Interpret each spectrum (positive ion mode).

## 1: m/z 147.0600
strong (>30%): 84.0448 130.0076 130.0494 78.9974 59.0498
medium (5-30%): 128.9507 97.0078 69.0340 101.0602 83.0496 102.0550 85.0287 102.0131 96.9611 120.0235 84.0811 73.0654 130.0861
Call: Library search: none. Formula: undetermined. Neutral losses: C5H8 to 78.9974. Small ions: 84.0811 C5H10N+, 84.0448 C4H6NO+, 83.0496 C5H7O+, 73.0654 C4H9O+, 69.0340 C4H5O+. Observed at 4.5 min.

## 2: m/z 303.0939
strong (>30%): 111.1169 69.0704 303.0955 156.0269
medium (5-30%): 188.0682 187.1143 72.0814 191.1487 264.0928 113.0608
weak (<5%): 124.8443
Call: Composition C13H16N2NaO5+; not identified further. Confidence 0.99. Observed at 3.5 min.
Fragment ions: 69.0704: C5H9+ | 72.0814: C4H10N+ | 156.0269: C4H7NNaO4+ | 188.0682: C9H11NNaO2+ | 303.0955: C13H16N2NaO5+ (precursor)

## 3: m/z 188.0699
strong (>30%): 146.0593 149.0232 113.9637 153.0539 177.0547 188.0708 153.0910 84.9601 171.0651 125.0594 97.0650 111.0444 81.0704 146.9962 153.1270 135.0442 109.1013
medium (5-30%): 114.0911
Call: Tentative composition C11H10NO2+. Much of the strong signal is not assigned to this ion. Observed at 3.8 min.

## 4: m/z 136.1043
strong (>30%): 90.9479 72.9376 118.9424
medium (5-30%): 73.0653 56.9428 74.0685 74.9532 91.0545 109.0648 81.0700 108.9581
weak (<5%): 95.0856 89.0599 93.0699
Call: Composition C6H15O3+; not identified further. The selected precursor is its M+1 isotope peak. Observed at 4.8 min.

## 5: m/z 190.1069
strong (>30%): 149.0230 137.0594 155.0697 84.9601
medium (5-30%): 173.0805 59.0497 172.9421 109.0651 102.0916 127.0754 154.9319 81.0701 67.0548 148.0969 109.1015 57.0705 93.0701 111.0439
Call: Ion C8H16NO4+, likely [M+NH4]+ of C8H12O4; structure open. Confidence 0.88. Observed at 4.1 min.
Fragment ions: 57.0705: C4H9+ | 59.0497: C3H7O+ | 67.0548: C5H7+ | 81.0701: C6H9+ | 93.0701: C7H9+ (loss of CH7NO4) | 109.0651: C7H9O+ (loss of CH7NO3) | 111.0439: C6H7O2+ (loss of C2H9NO2) | 127.0754: C7H11O2+ (loss of CH5NO2) | 137.0594: C8H9O2+ (loss of 2 H2O + NH3) | 155.0697: C8H11O3+ (loss of H2O + NH3) | 173.0805: C8H13O4+ (loss of NH3)

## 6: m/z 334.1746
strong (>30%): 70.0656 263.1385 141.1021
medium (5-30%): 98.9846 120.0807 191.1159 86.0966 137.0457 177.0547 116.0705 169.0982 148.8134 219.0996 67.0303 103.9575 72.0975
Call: [M+H]+ of C17H23N3O4; a weak lead is Ala-Phe-Pro, CC(N)C(=O)NC(Cc1ccccc1)C(=O)N1CCCC1C(=O)O or something close to it. Confidence 0.52. Observed at 3.3 min.
Fragment ions: 70.0656: C4H8N+ | 86.0966: C5H12N+ | 116.0705: C5H10NO2+ | 120.0807: C8H10N+ | 141.1021: C7H13N2O+ | 177.0547: C10H9O3+ | 263.1385: C14H19N2O3+ (loss of C3H5NO)
Ranked candidates for C17H23N3O4 [M+H]+: Ala-Phe-Pro, CC(N)C(=O)NC(Cc1ccccc1)C(=O)N1CCCC1C(=O)O: 0.25 | Ala-Pro-Phe, CC(N)C(=O)N1CCCC1C(=O)NC(Cc1ccccc1)C(=O)O: 0.22 | not listed: 0.53

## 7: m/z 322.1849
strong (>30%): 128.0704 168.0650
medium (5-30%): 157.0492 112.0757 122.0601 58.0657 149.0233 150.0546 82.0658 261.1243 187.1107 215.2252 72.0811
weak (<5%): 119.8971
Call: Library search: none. Formula: undetermined. Small ions: 128.0704 C6H10NO2+, 122.0601 C7H8NO+, 112.0757 C6H10NO+, 72.0811 C4H10N+, 58.0657 C3H8N+. Observed at 4.7 min.

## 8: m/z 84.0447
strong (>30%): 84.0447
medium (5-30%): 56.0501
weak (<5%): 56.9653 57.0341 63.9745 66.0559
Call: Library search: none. Formula: undetermined. Neutral losses: HCN to 57.0341, CO to 56.0501. Small ions: 57.0341 C3H5O+. Observed at 4.0 min.

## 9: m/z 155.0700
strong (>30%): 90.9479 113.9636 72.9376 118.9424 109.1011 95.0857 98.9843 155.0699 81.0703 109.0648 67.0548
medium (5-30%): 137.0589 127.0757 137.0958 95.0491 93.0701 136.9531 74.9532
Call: Composition C8H11O3+; not identified further. This scan alone may not settle the call. Much of the strong signal is not assigned to this ion. Observed at 4.5 min.

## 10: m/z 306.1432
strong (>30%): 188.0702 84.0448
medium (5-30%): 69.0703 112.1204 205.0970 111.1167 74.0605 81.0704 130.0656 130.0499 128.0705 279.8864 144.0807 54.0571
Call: Tentative composition C15H20N3O4+. Confidence 0.51. Observed at 3.8 min.
Fragment ions: 69.0703: C5H9+ | 74.0605: C3H8NO+ | 81.0704: C6H9+ | 84.0448: C4H6NO+ | 111.1167: C8H15+ | 128.0705: C6H10NO2+ | 130.0499: C5H8NO3+ | 130.0656: C9H8N+ | 144.0807: C10H10N+ | 188.0702: C11H10NO2+ | 205.0970: C11H13N2O2+
Ranked candidates for C15H19N3O4 [M+H]+: Thr-Trp, CC(O)C(N)C(=O)NC(Cc1c[nH]c2ccccc12)C(=O)O: 0.34 | not listed: 0.66

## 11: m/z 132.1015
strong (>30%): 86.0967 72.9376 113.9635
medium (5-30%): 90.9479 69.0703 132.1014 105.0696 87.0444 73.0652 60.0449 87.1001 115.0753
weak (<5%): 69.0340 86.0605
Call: Ion C6H14NO2+, likely [M+H]+ of C6H13NO2; structure open. Observed at 3.5 min.

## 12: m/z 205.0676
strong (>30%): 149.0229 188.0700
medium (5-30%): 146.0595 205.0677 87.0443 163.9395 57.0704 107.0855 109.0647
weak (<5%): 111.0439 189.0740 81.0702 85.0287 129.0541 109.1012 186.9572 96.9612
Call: Tentative composition C6H14NaO6+. Much of the strong signal is not assigned to this ion. Observed at 3.8 min.

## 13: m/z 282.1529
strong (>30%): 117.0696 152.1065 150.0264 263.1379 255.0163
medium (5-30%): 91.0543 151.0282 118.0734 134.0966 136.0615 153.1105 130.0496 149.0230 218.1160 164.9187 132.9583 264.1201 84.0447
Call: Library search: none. Formula: undetermined. Small ions: 152.1065 C9H14NO+, 134.0966 C9H12N+, 117.0696 C9H9+, 91.0543 C7H7+, 84.0447 C4H6NO+. Observed at 3.4 min.

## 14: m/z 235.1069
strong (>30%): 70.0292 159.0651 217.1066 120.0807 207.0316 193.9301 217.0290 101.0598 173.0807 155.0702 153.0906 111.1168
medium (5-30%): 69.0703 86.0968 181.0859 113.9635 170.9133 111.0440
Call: Ion C12H15N2O3+, likely [M+H]+ of C12H14N2O3; structure open. Observed at 3.8 min.

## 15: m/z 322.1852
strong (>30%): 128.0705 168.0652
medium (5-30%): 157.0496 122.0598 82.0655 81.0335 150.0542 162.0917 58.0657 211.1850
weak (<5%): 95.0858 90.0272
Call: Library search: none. Formula: undetermined. Small ions: 128.0705 C6H10NO2+, 122.0598 C7H8NO+, 82.0655 C5H8N+, 81.0335 C5H5O+, 58.0657 C3H8N+. Observed at 3.9 min.

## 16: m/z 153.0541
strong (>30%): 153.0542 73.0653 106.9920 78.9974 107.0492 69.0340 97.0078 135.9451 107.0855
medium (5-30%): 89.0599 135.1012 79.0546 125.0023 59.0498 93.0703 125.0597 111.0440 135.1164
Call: Ion C8H9O3+, likely [M+H]+ of C8H8O3; structure open. Observed at 5.2 min.

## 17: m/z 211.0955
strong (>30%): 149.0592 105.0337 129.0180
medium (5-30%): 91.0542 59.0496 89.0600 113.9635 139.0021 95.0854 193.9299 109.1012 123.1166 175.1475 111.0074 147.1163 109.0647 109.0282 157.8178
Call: [M+H]+ of C11H14O4; a weak lead is 2-(2-Hydroxyethoxy)ethyl benzoate, O=C(OCCOCCO)c1ccccc1 or something close to it. Confidence 0.50. Observed at 5.3 min.
Fragment ions: 59.0496: C3H7O+ | 89.0600: C4H9O2+ | 91.0542: C7H7+ | 95.0854: C7H11+ | 105.0337: C7H5O+ | 109.0282: C6H5O2+ | 109.0647: C7H9O+ | 109.1012: C8H13+ | 111.0074: C5H3O3+ | 123.1166: C9H15+ (loss of C2O4) | 129.0180: C5H5O4+ (loss of C6H10) | 149.0592: C9H9O2+ (loss of C2H6O2)
Ranked candidates for C11H14O4 [M+H]+: 2-(2-Hydroxyethoxy)ethyl benzoate, O=C(OCCOCCO)c1ccccc1: 0.22 | not listed: 0.78

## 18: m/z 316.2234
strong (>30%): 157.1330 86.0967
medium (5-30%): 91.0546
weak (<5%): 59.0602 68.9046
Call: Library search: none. Formula: undetermined. Small ions: 91.0546 C7H7+, 86.0967 C5H12N+. Observed at 4.8 min.

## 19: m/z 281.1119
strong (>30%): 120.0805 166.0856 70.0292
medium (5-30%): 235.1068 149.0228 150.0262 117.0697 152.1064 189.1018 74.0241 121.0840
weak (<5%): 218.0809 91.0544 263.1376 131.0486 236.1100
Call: Tentatively beta-aspartyl-phenylalanine, NC(CC(=O)NC(Cc1ccccc1)C(=O)O)C(=O)O (C13H16N2O5, [M+H]+). Confidence 0.60. Observed at 3.5 min.
Fragment ions: 70.0292: C3H4NO+ | 74.0241: C2H4NO2+ | 91.0544: C7H7+ | 117.0697: C9H9+ | 120.0805: C8H10N+ | 149.0228: C8H5O3+ | 152.1064: C9H14NO+ | 166.0856: C9H12NO2+ | 189.1018: C11H13N2O+ (loss of C2H4O4) | 218.0809: C12H12NO3+ (loss of CH5NO2) | 235.1068: C12H15N2O3+ (loss of CH2O2)
Ranked candidates for C13H16N2O5 [M+H]+: beta-aspartyl-phenylalanine, NC(CC(=O)NC(Cc1ccccc1)C(=O)O)C(=O)O: 0.60 | Asp-Phe, NC(CC(=O)O)C(=O)NC(Cc1ccccc1)C(=O)O: 0.05 | not listed: 0.35

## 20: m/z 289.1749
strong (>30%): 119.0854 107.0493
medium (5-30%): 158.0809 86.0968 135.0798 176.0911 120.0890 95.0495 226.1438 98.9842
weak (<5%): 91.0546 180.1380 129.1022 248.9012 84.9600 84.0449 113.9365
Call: Tentative composition C13H25N2O5+. The call may need more than this one scan. Confidence 0.78. Observed at 3.5 min.
Fragment ions: 86.0968: C5H12N+ | 91.0546: C7H7+ | 95.0495: C6H7O+ | 107.0493: C7H7O+ | 119.0854: C9H11+ | 129.1022: C6H13N2O+ | 135.0798: C9H11O+ | 158.0809: C7H12NO3+ | 176.0911: C7H14NO4+ | 180.1380: C11H18NO+ | 226.1438: C12H20NO3+ (loss of CH5NO2)

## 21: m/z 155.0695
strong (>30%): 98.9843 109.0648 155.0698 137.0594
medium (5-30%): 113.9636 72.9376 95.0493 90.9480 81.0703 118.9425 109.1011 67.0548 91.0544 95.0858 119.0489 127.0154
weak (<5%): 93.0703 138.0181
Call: Composition C8H11O3+; not identified further. Observed at 4.0 min.

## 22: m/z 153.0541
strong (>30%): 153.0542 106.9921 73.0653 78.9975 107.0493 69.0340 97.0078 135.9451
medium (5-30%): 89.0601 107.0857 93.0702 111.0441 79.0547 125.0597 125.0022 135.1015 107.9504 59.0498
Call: Ion C8H9O3+, likely [M+H]+ of C8H8O3; structure open. Observed at 5.5 min.

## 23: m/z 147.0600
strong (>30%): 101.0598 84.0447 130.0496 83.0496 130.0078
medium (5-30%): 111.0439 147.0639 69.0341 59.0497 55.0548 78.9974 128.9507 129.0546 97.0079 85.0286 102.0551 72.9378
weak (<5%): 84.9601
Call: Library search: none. Formula: undetermined. Neutral losses: C5H8 to 78.9974. Small ions: 84.0447 C4H6NO+, 83.0496 C5H7O+, 69.0341 C4H5O+, 59.0497 C3H7O+, 55.0548 C4H7+. Observed at 4.0 min.

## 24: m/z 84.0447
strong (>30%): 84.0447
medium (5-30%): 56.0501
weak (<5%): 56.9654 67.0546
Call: Tentative composition C4H6NO+. Confidence 0.77. Observed at 4.8 min.
Fragment ions: 56.0501: C3H6N+ (loss of CO) | 84.0447: C4H6NO+ (precursor)

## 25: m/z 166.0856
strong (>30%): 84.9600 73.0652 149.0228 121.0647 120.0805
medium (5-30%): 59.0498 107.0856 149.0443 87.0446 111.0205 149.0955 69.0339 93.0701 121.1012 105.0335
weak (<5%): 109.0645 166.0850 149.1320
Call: Likely Phenylalanine, NC(Cc1ccccc1)C(=O)O (C9H11NO2, [M+H]+). Confidence 0.81. Observed at 4.6 min.
Fragment ions: 59.0498: C3H7O+ | 69.0339: C4H5O+ (loss of C5H7NO) | 73.0652: C4H9O+ (loss of C5H3NO) | 87.0446: C4H7O2+ (loss of C5H5N) | 93.0701: C7H9+ (piece *Cc1ccccc1) | 105.0335: C7H5O+ (loss of C2H7NO) | 107.0856: C8H11+ (loss of CHNO2) | 109.0645: C7H9O+ (loss of C2H3NO) | 120.0805: C8H10N+ phenylalanine immonium | 121.0647: C8H9O+ (loss of CH3NO) | 166.0850: C9H12NO2+ (precursor)
Ranked candidates for C9H11NO2 [M+H]+: Phenylalanine, NC(Cc1ccccc1)C(=O)O: 0.81 | not listed: 0.19

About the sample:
Organisms in the study include: Bacteria, Fungi
Mass spectrometer: Q Exactive Plus
Setting: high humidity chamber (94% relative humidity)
Material: building material coupon swab
Project: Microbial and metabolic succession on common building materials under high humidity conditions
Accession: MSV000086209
